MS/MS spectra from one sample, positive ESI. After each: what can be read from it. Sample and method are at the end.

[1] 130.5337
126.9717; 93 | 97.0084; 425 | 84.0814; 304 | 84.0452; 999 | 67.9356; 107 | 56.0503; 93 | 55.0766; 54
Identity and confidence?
No annotation. Retention 10.4 min.

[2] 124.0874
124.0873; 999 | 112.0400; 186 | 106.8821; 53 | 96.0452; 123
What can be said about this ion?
Tentative composition C6H10N3+. A better scan would help confirm this. Retention 10.4 min.

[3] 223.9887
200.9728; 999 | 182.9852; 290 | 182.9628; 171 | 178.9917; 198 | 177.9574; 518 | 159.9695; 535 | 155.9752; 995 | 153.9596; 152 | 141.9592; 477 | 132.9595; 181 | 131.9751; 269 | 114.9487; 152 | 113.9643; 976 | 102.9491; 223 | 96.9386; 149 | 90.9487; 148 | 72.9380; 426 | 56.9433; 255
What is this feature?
Likely inorganic or metal-containing ion. (p = 0.80). Retention 10.4 min.

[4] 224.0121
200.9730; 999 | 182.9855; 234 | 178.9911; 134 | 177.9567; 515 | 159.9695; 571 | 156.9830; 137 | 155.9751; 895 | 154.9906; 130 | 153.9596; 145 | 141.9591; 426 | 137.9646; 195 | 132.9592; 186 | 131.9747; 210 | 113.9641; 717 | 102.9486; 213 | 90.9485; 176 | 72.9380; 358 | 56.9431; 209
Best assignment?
Likely inorganic or metal-containing ion. (p = 0.80). Retention 10.4 min.

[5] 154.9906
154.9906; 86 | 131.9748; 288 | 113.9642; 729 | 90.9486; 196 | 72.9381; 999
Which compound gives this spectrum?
Likely inorganic or metal-containing ion. (p = 0.80). Retention 10.5 min.

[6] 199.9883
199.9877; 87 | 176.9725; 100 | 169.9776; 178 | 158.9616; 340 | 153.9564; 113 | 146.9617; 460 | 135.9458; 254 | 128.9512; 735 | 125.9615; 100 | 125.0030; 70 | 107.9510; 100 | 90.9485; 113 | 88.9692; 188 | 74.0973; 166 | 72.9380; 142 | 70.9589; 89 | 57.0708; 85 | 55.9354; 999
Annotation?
Likely inorganic or metal-containing ion. (p = 0.80). Retention 10.5 min.

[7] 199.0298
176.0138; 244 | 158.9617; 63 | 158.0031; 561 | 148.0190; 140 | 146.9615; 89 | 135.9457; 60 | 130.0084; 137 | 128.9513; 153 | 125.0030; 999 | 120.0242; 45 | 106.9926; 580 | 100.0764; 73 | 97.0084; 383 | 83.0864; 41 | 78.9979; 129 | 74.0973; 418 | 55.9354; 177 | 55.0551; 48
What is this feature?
No annotation. Retention 10.5 min.

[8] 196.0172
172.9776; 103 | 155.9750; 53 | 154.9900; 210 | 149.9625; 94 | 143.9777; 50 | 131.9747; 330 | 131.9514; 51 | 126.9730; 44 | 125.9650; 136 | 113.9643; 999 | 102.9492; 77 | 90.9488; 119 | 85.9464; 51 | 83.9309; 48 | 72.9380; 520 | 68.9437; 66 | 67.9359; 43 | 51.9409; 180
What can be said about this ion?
Likely inorganic or metal-containing ion. (p = 0.80). Retention 10.5 min.

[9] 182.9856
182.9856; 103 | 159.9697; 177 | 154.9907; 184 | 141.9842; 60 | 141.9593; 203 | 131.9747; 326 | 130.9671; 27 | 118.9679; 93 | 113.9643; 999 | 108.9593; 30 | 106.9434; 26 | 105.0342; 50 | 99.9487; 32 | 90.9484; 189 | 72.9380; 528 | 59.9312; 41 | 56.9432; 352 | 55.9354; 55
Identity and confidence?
Likely inorganic or metal-containing ion. (p = 0.80). Retention 10.5 min.

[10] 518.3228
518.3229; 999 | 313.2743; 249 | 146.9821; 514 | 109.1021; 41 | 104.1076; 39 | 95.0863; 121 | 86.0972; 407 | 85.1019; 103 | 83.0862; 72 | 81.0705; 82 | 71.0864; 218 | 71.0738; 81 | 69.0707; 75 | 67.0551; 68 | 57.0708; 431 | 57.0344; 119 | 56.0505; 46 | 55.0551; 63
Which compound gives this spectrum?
Probably LPC 16:0, C24H50NO7P, as [M+Na]+. (p = 0.72). Retention 10.5 min.
Peaks:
55.0551 = C4H7+
56.0505 = C3H6N+
57.0344 = C3H5O+
57.0708 = C4H9+
67.0551 = C5H7+
69.0707 = C5H9+
71.0864 = C5H11+
81.0705 = C6H9+
83.0862 = C6H11+
85.1019 = C6H13+
86.0972 = C5H12N+
95.0863 = C7H11+
104.1076 = C5H14NO+
109.1021 = C8H13+
146.9821 = C2H5NaO4P+
313.2743 = C19H37O3+
518.3229 = precursor

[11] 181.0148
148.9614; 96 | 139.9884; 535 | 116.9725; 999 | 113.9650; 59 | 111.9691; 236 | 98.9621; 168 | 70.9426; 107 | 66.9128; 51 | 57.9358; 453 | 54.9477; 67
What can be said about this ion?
Likely inorganic or metal-containing ion. (p = 0.80). Retention 10.5 min.

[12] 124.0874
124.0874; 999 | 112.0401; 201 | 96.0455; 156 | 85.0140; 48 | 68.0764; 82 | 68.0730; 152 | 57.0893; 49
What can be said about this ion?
Tentative composition C6H10N3+. A better scan would help confirm this. Retention 10.5 min.

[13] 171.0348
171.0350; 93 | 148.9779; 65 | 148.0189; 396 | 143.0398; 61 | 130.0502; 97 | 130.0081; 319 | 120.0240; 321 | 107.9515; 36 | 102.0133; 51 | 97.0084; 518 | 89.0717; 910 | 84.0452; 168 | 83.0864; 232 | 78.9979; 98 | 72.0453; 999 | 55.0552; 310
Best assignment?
Small ions: 84.0452 C4H6NO+, 55.0552 C4H7+. Possible markers: 84.0452 (glutamate or glutamine fragment). Retention 10.5 min.

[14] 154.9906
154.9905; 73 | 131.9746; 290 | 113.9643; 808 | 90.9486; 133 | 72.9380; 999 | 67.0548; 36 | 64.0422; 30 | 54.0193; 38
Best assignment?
Likely inorganic or metal-containing ion. (p = 0.80). Retention 10.6 min.

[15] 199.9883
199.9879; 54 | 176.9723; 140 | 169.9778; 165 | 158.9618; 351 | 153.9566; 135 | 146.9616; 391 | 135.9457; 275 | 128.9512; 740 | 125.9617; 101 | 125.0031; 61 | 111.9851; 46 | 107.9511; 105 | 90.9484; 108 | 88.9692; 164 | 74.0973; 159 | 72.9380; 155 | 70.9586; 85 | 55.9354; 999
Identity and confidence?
Likely inorganic or metal-containing ion. (p = 0.80). Retention 10.6 min.

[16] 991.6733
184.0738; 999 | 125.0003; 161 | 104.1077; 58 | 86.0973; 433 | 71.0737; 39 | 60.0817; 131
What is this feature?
Tentative composition C48H101N2O14P2+. (p = 0.73). Retention 10.6 min.
Peaks:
60.0817 = C3H10N+
86.0973 = C5H12N+
104.1077 = C5H14NO+
125.0003 = C2H6O4P+
184.0738 = C5H15NO4P+

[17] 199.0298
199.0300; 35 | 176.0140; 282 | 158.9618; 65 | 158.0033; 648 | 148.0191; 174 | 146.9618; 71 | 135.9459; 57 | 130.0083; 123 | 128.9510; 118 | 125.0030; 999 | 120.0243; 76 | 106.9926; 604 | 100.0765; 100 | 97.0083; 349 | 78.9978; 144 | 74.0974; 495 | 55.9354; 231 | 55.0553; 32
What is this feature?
No confident match or formula. Retention 10.6 min.

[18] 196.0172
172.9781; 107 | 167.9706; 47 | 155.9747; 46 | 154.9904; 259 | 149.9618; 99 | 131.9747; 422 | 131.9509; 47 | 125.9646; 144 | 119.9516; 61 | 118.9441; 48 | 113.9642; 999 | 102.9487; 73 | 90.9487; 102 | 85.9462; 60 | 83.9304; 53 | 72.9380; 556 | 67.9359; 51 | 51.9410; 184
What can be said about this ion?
Likely inorganic or metal-containing ion. (p = 0.80). Retention 10.6 min.

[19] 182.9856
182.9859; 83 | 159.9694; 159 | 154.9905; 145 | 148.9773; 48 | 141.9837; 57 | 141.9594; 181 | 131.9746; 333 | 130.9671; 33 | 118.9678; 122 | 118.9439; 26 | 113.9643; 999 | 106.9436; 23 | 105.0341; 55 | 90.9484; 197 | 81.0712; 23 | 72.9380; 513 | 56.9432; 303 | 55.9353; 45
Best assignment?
Likely inorganic or metal-containing ion. (p = 0.80). Retention 10.6 min.

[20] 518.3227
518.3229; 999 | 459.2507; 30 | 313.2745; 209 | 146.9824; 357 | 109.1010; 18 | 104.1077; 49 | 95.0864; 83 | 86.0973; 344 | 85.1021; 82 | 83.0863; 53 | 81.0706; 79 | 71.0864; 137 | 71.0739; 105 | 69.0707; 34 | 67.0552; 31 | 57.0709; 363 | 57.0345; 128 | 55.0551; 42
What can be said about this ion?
Probably PC O-16:0, C24H50NO7P, as [M+Na]+. (p = 0.86). Retention 10.6 min.
Peaks:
55.0551 = C4H7+
57.0345 = C3H5O+
57.0709 = C4H9+
67.0552 = C5H7+
69.0707 = C5H9+
71.0864 = C5H11+
81.0706 = C6H9+
83.0863 = C6H11+
85.1021 = C6H13+
86.0973 = C5H12N+
95.0864 = C7H11+
104.1077 = C5H14NO+
109.1010 = C8H13+
146.9824 = C2H5NaO4P+
313.2745 = C19H37O3+
459.2507 = C21H41NaO7P+ (loss of C3H9N)
518.3229 = precursor

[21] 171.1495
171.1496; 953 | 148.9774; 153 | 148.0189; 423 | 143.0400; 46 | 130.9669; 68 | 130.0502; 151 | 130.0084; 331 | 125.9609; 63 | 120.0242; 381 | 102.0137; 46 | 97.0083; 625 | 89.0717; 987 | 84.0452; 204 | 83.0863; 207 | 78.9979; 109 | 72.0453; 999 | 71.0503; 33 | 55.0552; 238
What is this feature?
Ion C9H19N2O+, likely [M+H]+ of C9H18N2O; structure open. (p = 0.79). Retention 10.6 min.
Ranked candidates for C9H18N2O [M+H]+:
3-Cyclohexyl-1,1-dimethylurea, CN(C)C(=O)NC1CCCCC1, p=0.43
something else, p=0.57
Peaks:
55.0552 = C4H7+ (loss of C5H12N2O)
72.0453 = C3H6NO+ (loss of C6H13N)
83.0863 = C6H11+ (loss of C3H8N2O)
84.0452 = C4H6NO+ (loss of C5H13N)
89.0717 = C3H9N2O+ (loss of C6H10)
171.1496 = precursor

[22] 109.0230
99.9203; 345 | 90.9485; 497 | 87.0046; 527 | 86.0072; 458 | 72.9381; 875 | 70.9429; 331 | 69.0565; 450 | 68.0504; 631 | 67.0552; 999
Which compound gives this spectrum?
Likely inorganic or metal-containing ion. A better scan would help confirm this. (p = 0.78). Retention 10.6 min.

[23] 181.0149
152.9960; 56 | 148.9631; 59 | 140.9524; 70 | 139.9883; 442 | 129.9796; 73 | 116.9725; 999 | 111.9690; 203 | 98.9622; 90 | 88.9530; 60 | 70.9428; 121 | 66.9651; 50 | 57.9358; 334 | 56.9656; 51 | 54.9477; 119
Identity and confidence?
Likely inorganic or metal-containing ion. (p = 0.80). Retention 10.6 min.

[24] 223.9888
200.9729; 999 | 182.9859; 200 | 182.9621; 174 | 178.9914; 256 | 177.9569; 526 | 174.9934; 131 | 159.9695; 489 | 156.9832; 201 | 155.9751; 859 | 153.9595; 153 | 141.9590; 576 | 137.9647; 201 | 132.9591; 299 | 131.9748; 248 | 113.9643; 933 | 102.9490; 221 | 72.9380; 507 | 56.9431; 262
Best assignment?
Likely inorganic or metal-containing ion. (p = 0.80). Retention 10.6 min.

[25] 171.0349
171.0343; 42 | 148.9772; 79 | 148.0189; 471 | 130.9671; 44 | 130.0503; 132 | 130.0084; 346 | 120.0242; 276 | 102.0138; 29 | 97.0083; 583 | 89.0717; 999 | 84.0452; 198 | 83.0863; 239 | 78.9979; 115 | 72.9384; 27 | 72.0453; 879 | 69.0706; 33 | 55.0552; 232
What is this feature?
Small ions: 84.0452 C4H6NO+, 55.0552 C4H7+. Possible markers: 84.0452 (glutamate or glutamine fragment). Retention 10.6 min.

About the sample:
Source: Mus musculus
Acquired on: Q Exactive
Preparation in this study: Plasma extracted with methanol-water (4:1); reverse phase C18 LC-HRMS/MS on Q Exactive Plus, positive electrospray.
This injection: extract: methanol-water (4:1); method: C18 positive, Q Exactive Plus; strain: C57Bl/6j; material: blood plasma; treatment: antibiotics; health: healthy
Study: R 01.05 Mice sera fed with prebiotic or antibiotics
